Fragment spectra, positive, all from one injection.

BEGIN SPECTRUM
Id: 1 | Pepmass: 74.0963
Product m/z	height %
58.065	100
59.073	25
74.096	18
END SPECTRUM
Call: Composition C4H12N+; not identified further. Retention time: 310 s.
Structure candidates, most likely first: 0.30 Tetramethylammonium, C[N+](C)(C)C as [M]+; 0.09 N,N-Dimethylethylamine, CCN(C)C as [M+H]+; 0.61 not listed
Peaks: 74.096 = precursor; 58.065 = C3H8N+ (CH4 lost)

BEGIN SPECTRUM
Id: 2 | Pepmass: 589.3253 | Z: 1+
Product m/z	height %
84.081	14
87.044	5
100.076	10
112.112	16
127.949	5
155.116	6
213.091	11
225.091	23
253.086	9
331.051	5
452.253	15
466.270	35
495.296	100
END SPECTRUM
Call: Low-mass fragments fit 112.112 C7H14N+, 87.044 C4H7O2+, 84.081 C5H10N+. Retention time: 339 s.

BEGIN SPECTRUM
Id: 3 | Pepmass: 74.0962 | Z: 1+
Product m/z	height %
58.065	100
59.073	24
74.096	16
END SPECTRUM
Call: Composition C4H12N+; not identified further. Retention time: 322 s.
Structure candidates, most likely first: 0.30 Tetramethylammonium, C[N+](C)(C)C as [M]+; 0.09 N,N-Dimethylethylamine, CCN(C)C as [M+H]+; 0.61 not listed
Peaks: 74.096 = precursor; 58.065 = C3H8N+ (CH4 lost)

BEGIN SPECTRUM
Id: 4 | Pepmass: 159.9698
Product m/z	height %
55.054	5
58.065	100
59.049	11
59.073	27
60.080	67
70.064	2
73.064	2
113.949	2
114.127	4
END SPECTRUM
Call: No annotation. Retention time: 311 s.

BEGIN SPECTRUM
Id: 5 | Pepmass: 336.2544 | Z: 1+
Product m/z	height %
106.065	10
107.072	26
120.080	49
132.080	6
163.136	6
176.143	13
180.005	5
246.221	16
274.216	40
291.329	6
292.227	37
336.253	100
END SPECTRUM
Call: Low-mass fragments fit 132.080 C9H10N+, 120.080 C8H10N+, 106.065 C7H8N+. Possible markers: 120.080 (phenylalanine immonium). Retention time: 367 s.

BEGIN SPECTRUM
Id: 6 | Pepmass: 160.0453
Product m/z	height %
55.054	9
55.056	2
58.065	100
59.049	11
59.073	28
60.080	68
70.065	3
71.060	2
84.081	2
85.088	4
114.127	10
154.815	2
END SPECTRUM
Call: Unknown. Retention time: 307 s.

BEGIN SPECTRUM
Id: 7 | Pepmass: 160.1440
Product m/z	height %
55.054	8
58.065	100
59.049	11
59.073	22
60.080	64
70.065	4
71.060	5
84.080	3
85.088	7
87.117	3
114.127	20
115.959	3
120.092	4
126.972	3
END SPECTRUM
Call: Best ion formula, uncertain: C7H18N3O+. Retention time: 303 s.
Peaks: 71.060 = C3H7N2+ (C4H11NO lost); 60.080 = C3H10N+ (C4H8N2O lost); 59.049 = C3H7O+ (C4H11N3 lost); 58.065 = C3H8N+ (C4H10N2O lost); 55.054 = C4H7+ (C3H11N3O lost)

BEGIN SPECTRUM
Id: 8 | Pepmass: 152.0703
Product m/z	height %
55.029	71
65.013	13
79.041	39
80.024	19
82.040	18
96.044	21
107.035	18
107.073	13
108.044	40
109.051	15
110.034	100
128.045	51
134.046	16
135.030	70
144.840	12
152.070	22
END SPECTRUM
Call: C8H10NO2+; most likely C8H9NO2 as [M+H]+. No structure assigned. Some main peaks are unassigned, so the spectrum may be mixed. Retention time: 347 s.

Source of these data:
Acquired on: Orbitrap ID-X
Run type: pooled QC
Method: MS2 acquisition, positive mode, Orbitrap ID-X
Dataset: Cold Spring Harbor metabolomics course Fecal,cecal,embryo mouse data
Tags: fecal, cecum, embyo, mouse
